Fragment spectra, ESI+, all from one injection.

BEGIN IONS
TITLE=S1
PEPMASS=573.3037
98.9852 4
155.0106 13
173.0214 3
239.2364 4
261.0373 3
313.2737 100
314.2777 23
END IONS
Composition C25H50O12P+; not identified further. Observed at 405 s.

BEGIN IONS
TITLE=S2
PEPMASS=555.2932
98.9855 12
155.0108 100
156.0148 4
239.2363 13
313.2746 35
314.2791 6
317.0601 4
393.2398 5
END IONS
Probably LPI 16:0, C25H49O12P, as [M+H-H2O]+. A better scan would help confirm this. Observed at 405 s.
Annotated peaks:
- 98.9855 H4O4P+
- 155.0108 C3H8O5P+
- 313.2746 C19H37O3+

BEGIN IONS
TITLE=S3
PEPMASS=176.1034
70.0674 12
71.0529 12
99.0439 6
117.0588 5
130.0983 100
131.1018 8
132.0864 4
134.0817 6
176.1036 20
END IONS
[M+H]+ of C6H13N3O3; best candidate, uncertain: 5-Guanidino-2-hydroxypentanoic acid, N=C(N)NCCCC(O)C(=O)O. Observed at 17 s.
Annotated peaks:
- 99.0439 C5H7O2+ loss of CH7N3O
- 130.0983 C5H12N3O+ loss of CH2O2
- 134.0817 C5H12NO3+ loss of CH2N2
- 176.1036 C6H14N3O3+ (precursor)
Ranked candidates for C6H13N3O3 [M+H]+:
- 59% 5-Guanidino-2-hydroxypentanoic acid, N=C(N)NCCCC(O)C(=O)O
- 41% other

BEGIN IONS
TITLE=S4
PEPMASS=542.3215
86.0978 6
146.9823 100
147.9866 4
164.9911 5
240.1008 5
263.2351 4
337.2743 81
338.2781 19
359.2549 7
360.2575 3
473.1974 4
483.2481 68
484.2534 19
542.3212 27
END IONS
C26H50NNaO7P+; most likely C26H50NO7P as [M+Na]+. No structure assigned. Class: Glycerophospholipids. Observed at 404 s.
Annotated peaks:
- 86.0978 C5H12N+
- 146.9823 C2H5NaO4P+
- 263.2351 C16H32NaO+
- 337.2743 C21H37O3+
- 542.3212 C26H50NNaO7P+ (precursor)

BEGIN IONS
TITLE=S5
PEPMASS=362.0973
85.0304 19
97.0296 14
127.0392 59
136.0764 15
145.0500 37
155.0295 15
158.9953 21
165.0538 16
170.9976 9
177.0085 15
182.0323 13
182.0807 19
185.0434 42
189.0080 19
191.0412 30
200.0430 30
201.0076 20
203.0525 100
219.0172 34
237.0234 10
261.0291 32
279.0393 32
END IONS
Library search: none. No formula scored well. By mass alone: 145.0500 C6H9O4+, 136.0764 C8H10NO+, 127.0392 C6H7O3+. Observed at 21 s.

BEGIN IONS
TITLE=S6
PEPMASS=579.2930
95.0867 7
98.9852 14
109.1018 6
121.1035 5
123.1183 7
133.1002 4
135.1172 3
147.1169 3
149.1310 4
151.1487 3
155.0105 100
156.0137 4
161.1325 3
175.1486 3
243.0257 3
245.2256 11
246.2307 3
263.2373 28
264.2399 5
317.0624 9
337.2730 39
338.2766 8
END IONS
Ion formula probably C27H48O11P+. Class: Glycerophospholipids. Observed at 392 s.
Annotated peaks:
- 95.0867 C7H11+
- 98.9852 H4O4P+
- 109.1018 C8H13+
- 123.1183 C9H15+
- 155.0105 C3H8O5P+
- 263.2373 C18H31O+

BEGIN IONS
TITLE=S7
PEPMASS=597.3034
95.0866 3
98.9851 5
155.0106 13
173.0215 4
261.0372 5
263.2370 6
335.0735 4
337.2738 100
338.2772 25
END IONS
Composition C27H50O12P+; not identified further. Observed at 392 s.

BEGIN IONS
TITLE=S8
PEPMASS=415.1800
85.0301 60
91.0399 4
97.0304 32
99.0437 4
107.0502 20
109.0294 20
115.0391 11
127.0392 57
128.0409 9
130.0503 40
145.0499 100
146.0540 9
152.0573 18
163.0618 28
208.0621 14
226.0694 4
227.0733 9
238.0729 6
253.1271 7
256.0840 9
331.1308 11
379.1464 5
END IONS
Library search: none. No formula scored well. By mass alone: 163.0618 C7H7N4O+, 130.0503 C5H8NO3+, 127.0392 C6H7O3+, 115.0391 C5H7O3+, 109.0294 C6H5O2+. Observed at 27 s.

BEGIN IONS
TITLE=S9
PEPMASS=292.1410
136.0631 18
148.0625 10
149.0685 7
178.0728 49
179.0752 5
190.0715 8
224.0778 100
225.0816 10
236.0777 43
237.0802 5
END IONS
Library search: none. Candidate ion formulas, none certain: C13H26NO2S2+ 0.24. By mass alone: 148.0625 C6H6N5+. Observed at 192 s.

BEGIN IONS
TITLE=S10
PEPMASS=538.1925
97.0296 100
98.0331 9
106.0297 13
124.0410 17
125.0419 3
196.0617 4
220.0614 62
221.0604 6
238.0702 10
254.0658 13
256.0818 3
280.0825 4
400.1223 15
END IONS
[M+H]+ of C25H31NO12; a weak lead is O=C(OCC1(O)COC(OC2C(Oc3ccc(CCO)cc3)OC(CO)C(O)C2O)C1O)c1cccnc1 or something close to it. Class: Organooxygen compounds. Observed at 202 s.
Annotated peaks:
- 97.0296 C5H5O2+
- 106.0297 C6H4NO+
- 196.0617 C9H10NO4+
- 220.0614 C11H10NO4+
- 221.0604 C15H9O2+
Ranked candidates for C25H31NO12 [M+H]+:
- 56% O=C(OCC1(O)COC(OC2C(Oc3ccc(CCO)cc3)OC(CO)C(O)C2O)C1O)c1cccnc1
- 8% O=C(OCC1(O)COC(OC2C(Oc3ccc(CCO)cc3)OC(CO)C(O)C2O)C1O)c1ccccn1
- 36% other

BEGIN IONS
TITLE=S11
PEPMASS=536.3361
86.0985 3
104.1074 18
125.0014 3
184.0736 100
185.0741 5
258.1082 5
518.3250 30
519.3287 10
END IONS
C26H51NO8P+; most likely C26H50NO8P as [M+H]+. No structure assigned. Class: Glycerophospholipids. Observed at 347 s.
Annotated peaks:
- 104.1074 C5H14NO+
- 184.0736 C5H15NO4P+
- 518.3250 C26H49NO7P+ loss of H2O

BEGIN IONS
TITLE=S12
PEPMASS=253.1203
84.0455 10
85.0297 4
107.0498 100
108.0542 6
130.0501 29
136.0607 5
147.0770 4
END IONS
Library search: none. No formula scored well. By mass alone: 130.0501 C5H8NO3+, 107.0498 C7H7O+. Observed at 24 s.

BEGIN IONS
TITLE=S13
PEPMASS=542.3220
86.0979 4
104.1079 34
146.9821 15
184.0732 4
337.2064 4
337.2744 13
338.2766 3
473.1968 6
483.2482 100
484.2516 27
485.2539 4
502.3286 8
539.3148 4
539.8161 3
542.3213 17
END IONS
Composition C26H50NNaO7P+; not identified further. Observed at 409 s.

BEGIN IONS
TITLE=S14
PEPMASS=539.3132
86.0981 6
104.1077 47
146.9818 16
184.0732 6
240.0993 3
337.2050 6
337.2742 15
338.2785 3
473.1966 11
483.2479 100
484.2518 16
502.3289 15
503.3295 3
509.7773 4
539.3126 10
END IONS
Ion formula probably C29H48O7P+. This ion alone may not settle the call. Observed at 411 s.

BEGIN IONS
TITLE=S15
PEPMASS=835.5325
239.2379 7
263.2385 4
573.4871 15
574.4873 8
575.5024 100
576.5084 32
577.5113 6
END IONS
Composition C43H80O13P+; not identified further. Observed at 306 s.

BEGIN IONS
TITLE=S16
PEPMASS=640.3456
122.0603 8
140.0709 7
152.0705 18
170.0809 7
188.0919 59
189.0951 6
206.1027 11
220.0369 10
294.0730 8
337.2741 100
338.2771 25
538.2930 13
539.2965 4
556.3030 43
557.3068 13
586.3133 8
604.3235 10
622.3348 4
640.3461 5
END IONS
C29H55NO12P+; most likely C29H54NO12P as [M+H]+. No structure assigned. Class: Glycerophospholipids. Observed at 398 s.
Annotated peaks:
- 122.0603 C7H8NO+
- 140.0709 C7H10NO2+
- 152.0705 C8H10NO2+
- 188.0919 C8H14NO4+
- 206.1027 C8H16NO5+
- 640.3461 C29H55NO12P+ (precursor)
Ranked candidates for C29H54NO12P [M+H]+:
- 44% CCCCCC=CCC=CCCCCCCCC(=O)OCC(O)COP(=O)(O)OCCNCC1(O)OCC(O)C(O)C1O
- 27% CCCCCC=CCC=CCCCCCCCC(=O)OC(CO)COP(=O)(O)OCCNCC1(O)OCC(O)C(O)C1O
- 6% Hexosyl LPE 18:2, CCCCCC=CCC=CCCCCCCCC(=O)OC(CO)COP(=O)(O)OCCNC1OC(CO)C(O)C(O)C1O
- 23% other

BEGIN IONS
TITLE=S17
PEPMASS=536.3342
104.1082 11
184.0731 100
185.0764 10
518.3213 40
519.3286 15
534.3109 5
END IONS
Probably PC 18:1, C26H50NO8P, as [M+H]+. A better scan would help confirm this. Observed at 348 s.
Annotated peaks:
- 104.1082 C5H14NO+
- 184.0731 C9H12O4+•

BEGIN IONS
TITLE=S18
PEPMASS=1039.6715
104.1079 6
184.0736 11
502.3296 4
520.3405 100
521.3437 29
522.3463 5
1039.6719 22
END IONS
Ion formula probably C52H101N2O14P2+. Some main peaks are unassigned, so the spectrum may be mixed. Observed at 409 s.

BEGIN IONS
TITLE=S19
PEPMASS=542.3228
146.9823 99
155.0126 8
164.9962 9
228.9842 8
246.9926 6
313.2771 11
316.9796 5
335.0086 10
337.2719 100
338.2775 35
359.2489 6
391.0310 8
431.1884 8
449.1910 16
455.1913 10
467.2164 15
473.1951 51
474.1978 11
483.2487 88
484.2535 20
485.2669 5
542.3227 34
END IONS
C26H50NNaO7P+; most likely C26H50NO7P as [M+Na]+. No structure assigned. Observed at 406 s.

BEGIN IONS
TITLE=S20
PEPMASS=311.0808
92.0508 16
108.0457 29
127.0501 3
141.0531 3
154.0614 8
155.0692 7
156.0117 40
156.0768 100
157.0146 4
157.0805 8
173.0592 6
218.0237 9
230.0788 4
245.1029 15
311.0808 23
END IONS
[M+H]+ of C12H14N4O4S, probably Sulfadimethoxine, COc1cc(NS(=O)(=O)c2ccc(N)cc2)nc(OC)n1. Class: Benzene and substituted derivatives. Observed at 261 s.
Annotated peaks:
- 92.0508 C6H6N+ (*c1ccc(N)cc1)
- 108.0457 C6H6NO+
- 154.0614 C6H8N3O2+ (*Nc1cc(OC)nc(OC)n1)
- 156.0117 C6H6NO2S+ (*S(=O)(=O)c1ccc(N)cc1)
- 156.0768 C6H10N3O2+ (*Nc1cc(OC)nc(OC)n1)
- 218.0237 C6H8N3O4S+ (*S(=O)(=O)Nc1cc(OC)nc(OC)n1)
- 311.0808 C12H15N4O4S+ (precursor)
Ranked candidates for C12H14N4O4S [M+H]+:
- 79% Sulfadimethoxine, COc1cc(NS(=O)(=O)c2ccc(N)cc2)nc(OC)n1
- 9% sulphamoprine, COc1cc(OC)nc(NS(=O)(=O)c2ccc(N)cc2)n1
- 5% Sulfadoxine, COc1ncnc(NS(=O)(=O)c2ccc(N)cc2)c1OC
- 7% other

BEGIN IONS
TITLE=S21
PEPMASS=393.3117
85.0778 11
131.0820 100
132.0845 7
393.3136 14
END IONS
Ion formula probably C23H41N2O3+. Class: Carboxylic acids and derivatives. Observed at 396 s.
Annotated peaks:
- 131.0820 C5H11N2O2+
- 393.3136 C23H41N2O3+ (precursor)

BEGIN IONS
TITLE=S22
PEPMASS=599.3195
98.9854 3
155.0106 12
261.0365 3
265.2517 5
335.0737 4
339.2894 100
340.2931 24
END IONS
Composition C27H52O12P+; not identified further. Observed at 414 s.

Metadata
Source given for the study: food metagenome
MS platform: maXis
Material: pumpkin seeds
Project: GFOP - subsets - Qemistree
